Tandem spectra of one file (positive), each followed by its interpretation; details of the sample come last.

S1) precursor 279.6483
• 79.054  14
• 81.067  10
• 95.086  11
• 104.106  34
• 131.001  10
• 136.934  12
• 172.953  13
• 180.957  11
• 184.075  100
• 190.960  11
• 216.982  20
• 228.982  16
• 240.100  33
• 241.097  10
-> By mass alone: 79.054 C6H7+. Eluted at 433 s.

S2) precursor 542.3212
• 86.095  4 (C5H12N+)
• 104.107  48 (C5H14NO+)
• 125.002  4
• 146.983  10
• 184.073  44
• 185.075  5
• 258.111  2
• 337.275  8 (C21H37O3+)
• 483.246  59 (C23H41NaO7P+ (C3H9N lost))
• 484.248  14
• 539.315  11
• 539.821  5
• 540.320  5
• 542.321  100 (precursor)
-> Likely the lipid LPC 18:2 (C26H50NO7P, [M+Na]+). Estimated probability 0.71. Eluted at 433 s.

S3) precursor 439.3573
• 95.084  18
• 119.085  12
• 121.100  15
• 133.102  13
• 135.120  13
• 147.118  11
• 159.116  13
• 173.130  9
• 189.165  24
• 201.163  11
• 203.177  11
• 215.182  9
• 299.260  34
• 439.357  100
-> The ion is C30H47O2+. Eluted at 433 s.

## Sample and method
Organism or sample type: Mus musculus
MS platform: maXis
Preparation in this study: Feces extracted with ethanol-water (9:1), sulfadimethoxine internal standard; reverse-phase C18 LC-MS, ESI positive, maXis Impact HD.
Material: feces
Strain: FVB
Extract: ethanol-water (9:1)
Treatment: normal chow diet
Time: 2-3 months
Antibiotics: none
Method: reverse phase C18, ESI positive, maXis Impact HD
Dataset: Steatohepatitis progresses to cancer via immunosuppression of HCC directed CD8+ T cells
